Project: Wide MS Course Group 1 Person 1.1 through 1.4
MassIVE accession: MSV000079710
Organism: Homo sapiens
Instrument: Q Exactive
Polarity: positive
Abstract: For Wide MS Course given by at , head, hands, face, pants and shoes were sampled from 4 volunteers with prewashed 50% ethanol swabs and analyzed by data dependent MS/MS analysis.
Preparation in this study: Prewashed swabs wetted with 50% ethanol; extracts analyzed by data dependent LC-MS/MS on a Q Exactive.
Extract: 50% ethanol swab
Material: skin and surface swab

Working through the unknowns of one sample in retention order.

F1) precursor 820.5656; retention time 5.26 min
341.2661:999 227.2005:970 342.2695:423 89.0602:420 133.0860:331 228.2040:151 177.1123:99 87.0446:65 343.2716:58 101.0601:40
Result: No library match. No confident formula. Small ions: 133.0860 C6H13O3+, 89.0602 C4H9O2+, 87.0446 C4H7O2+.

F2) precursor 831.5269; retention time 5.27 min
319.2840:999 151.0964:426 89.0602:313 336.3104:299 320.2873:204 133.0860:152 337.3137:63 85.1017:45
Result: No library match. No confident formula. Small ions: 133.0860 C6H13O3+, 89.0602 C4H9O2+.

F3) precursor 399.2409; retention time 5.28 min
89.0602:999[C4H9O2+] 151.0965:749[C6H15O4+] 133.0860:304[C6H13O3+] 296.2945:287 319.2841:201[C18H39O4+] 85.1017:165[C6H13+] 297.2979:70 152.0999:60 107.0706:59[C4H11O3+] 90.0635:48 320.2877:46
Result: [M+H]+ of C18H38O7S; a weak lead is 2-[2-(2-dodecoxyethoxy)ethoxy]ethyl hydrogen sulfate, CCCCCCCCCCCCOCCOCCOCCOS(=O)(=O)O or something close to it. Class: Organic sulfuric acids and derivatives.
Structure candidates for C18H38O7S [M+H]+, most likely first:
2-[2-(2-dodecoxyethoxy)ethoxy]ethyl hydrogen sulfate, CCCCCCCCCCCCOCCOCCOCCOS(=O)(=O)O, p=0.63
other, p=0.37

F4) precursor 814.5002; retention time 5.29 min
319.2840:999[C18H39O4+] 151.0965:485[C6H15O4+] 89.0602:445[C4H9O2+] 320.2873:200 133.0860:187[C6H13O3+] 336.3103:96 85.1017:58[C6H13+]
Result: [2M+NH4]+ of C18H38O7S; a weak lead is 2-[2-(2-dodecoxyethoxy)ethoxy]ethyl hydrogen sulfate, CCCCCCCCCCCCOCCOCCOCCOS(=O)(=O)O or something close to it. Class: Organic sulfuric acids and derivatives. Another ion of the same compound would help confirm this.

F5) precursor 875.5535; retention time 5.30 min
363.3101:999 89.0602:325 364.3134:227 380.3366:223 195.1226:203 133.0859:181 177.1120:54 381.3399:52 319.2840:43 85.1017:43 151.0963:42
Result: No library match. No confident formula. Small ions: 133.0859 C6H13O3+, 89.0602 C4H9O2+.

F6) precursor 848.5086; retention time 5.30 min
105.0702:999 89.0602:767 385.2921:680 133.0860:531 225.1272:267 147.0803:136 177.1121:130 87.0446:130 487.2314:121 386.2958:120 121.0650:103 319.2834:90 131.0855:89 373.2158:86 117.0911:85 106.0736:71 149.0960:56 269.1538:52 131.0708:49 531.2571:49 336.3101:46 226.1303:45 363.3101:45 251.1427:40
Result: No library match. No confident formula. Small ions: 149.0960 C10H13O+, 133.0860 C6H13O3+, 131.0855 C10H11+, 121.0650 C8H9O+, 117.0911 C6H13O2+, 105.0702 C8H9+, 89.0602 C4H9O2+, 87.0446 C4H7O2+.

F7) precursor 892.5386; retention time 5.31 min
105.0702:999[C8H9+] 89.0602:952 363.3101:756[C20H43O5+] 133.0860:598 225.1272:251[C16H17O+] 380.3366:194 364.3134:167 177.1118:163 87.0446:142[C4H7O2+] 385.2926:126 195.1228:125[C8H19O5+] 531.2574:121[C29H39O9+] 319.2840:119[C18H39O4+] 429.3179:113 147.0805:110[C10H11O+] 373.2157:98[C26H29O2+] 121.0650:98[C8H9O+] 131.0855:76[C10H11+] 106.0736:74 151.0965:67[C6H15O4+] 381.3414:59 90.0635:51 149.0963:48[C10H13O+] 336.3103:47 226.1300:46 269.1534:46[C18H21O2+] 131.0706:40[C6H11O3+]
Result: Likely formula C48H74O14 ([M+NH4]+, ion C48H78NO14+). Class: Benzene and substituted derivatives.
Structure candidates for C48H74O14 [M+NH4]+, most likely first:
CC(c1ccccc1)c1ccc(OCCOCCOCCOCCOCCOCCOCCOCCOCCOCCOCCOCCOCCO)c(C(C)c2ccccc2)c1, p=0.30
other, p=0.70

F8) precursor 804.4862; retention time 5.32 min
105.0702:999[C8H9+] 89.0602:908 133.0860:571 225.1272:276[C16H17O+] 487.2303:241 177.1120:182 87.0446:143[C4H7O2+] 147.0803:133[C10H11O+] 121.0650:115[C8H9O+] 385.2928:114 373.2162:91[C26H29O2+] 131.0874:81 269.1538:79[C18H21O2+] 106.0736:75 131.0705:55[C6H11O3+] 227.2007:53[C14H27O2+] 227.1273:50[C12H19O4+] 149.0959:46[C10H13O+] 134.0894:43 175.0985:42 117.0914:40[C6H13O2+] 226.1304:40 447.3459:40[C28H47O4+]
Result: Ion formula probably C44H70NO12+.

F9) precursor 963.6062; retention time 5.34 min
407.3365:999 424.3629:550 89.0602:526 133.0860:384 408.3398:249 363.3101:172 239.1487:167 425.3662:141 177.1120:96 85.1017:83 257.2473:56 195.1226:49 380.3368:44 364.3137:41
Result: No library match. No confident formula. Small ions: 133.0860 C6H13O3+, 89.0602 C4H9O2+, 85.1017 C6H13+.

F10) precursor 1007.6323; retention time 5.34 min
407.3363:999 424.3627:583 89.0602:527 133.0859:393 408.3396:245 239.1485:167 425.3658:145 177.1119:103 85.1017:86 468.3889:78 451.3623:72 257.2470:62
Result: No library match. No confident formula. Small ions: 133.0859 C6H13O3+, 89.0602 C4H9O2+, 85.1017 C6H13+.

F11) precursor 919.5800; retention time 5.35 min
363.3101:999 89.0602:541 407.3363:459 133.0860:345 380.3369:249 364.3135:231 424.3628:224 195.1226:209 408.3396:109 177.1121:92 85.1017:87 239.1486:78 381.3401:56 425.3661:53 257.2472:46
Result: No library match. No confident formula. Small ions: 133.0860 C6H13O3+, 89.0602 C4H9O2+, 85.1017 C6H13+.

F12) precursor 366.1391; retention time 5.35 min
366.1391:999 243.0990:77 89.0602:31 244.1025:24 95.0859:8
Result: Ion formula probably C20H22NaO5+. The selected precursor is its M+1 isotope peak.

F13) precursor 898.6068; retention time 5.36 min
89.0602:999[C4H9O2+] 133.0860:662[C6H13O3+] 87.0446:346[C4H7O2+] 291.2315:222[C19H31O2+] 247.2055:205[C17H27O+] 177.1122:186[C8H17O4+] 85.1017:171[C6H13+] 131.0704:113[C6H11O3+] 121.0650:112[C8H9O+] 147.0804:92[C10H11O+] 175.0968:84[C8H15O4+] 149.0960:54[C10H13O+] 165.0910:52[C10H13O2+] 292.2351:51 898.6077:41[precursor] 135.0805:40[C9H11O+] 163.1118:40[C11H15O+]
Result: [M+NH4]+ of C45H84O16; a weak lead is CCCCCCCCCc1ccc(OCCOCCOCCOCCOCCOCCOCCOCCOCCOCCOCCOCCOCCOCCOCCO)cc1 or something close to it.
Structure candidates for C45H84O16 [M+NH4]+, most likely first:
CCCCCCCCCc1ccc(OCCOCCOCCOCCOCCOCCOCCOCCOCCOCCOCCOCCOCCOCCOCCO)cc1, p=0.39
CCC(C)CCC(CC)c1ccc(OCCOCCOCCOCCOCCOCCOCCOCCOCCOCCOCCOCCOCCOCCOCCO)cc1, p=0.04
other, p=0.57

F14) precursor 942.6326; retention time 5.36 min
89.0602:999[C4H9O2+] 133.0860:637[C6H13O3+] 87.0446:372[C4H7O2+] 291.2315:216[C19H31O2+] 247.2055:193[C17H27O+] 177.1122:184[C8H17O4+] 85.1017:165[C6H13+] 121.0650:113[C8H9O+] 131.0704:111[C6H11O3+] 147.0804:95[C10H11O+] 175.0968:74[C8H15O4+] 149.0962:61[C10H13O+] 165.0910:51[C10H13O2+] 292.2345:41
Result: [M+NH4]+ of C47H88O17; a weak lead is CCCCCCCCCc1ccc(OCCOCCOCCOCCOCCOCCOCCOCCOCCOCCOCCOCCOCCOCCOCCOCCO)cc1 or something close to it.
Structure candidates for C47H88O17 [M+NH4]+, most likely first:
CCCCCCCCCc1ccc(OCCOCCOCCOCCOCCOCCOCCOCCOCCOCCOCCOCCOCCOCCOCCOCCO)cc1, p=0.22
other, p=0.78

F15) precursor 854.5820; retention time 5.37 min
89.0602:999[C4H9O2+] 133.0859:682[C6H13O3+] 87.0446:325[C4H7O2+] 291.2314:221[C19H31O2+] 247.2054:208[C17H27O+] 177.1121:192[C8H17O4+] 85.1017:175[C6H13+] 121.0649:120[C8H9O+] 131.0703:114[C6H11O3+] 147.0803:104[C10H11O+] 175.0966:72[C8H15O4+] 165.0909:57[C10H13O2+] 149.0959:55[C10H13O+] 854.5822:51[precursor] 292.2349:49 90.0635:44
Result: [M+NH4]+ of C43H80O15; a weak lead is CCCCCCCCCc1ccc(OCCOCCOCCOCCOCCOCCOCCOCCOCCOCCOCCOCCOCCOCCO)cc1 or something close to it. Class: Phenol ethers.
Structure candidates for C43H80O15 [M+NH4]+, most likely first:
CCCCCCCCCc1ccc(OCCOCCOCCOCCOCCOCCOCCOCCOCCOCCOCCOCCOCCOCCO)cc1, p=0.33
CCC(C)CCC(CC)c1ccc(OCCOCCOCCOCCOCCOCCOCCOCCOCCOCCOCCOCCOCCOCCO)cc1, p=0.06
CCCCCCC(C)(C)c1ccc(OCCOCCOCCOCCOCCOCCOCCOCCOCCOCCOCCOCCOCCOCCO)cc1, p=0.04
other, p=0.57

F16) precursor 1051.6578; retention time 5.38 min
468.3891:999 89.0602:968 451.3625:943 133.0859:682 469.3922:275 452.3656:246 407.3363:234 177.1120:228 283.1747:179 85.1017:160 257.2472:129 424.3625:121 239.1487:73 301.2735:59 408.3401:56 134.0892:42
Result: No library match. No confident formula. Small ions: 133.0859 C6H13O3+, 89.0602 C4H9O2+, 85.1017 C6H13+.
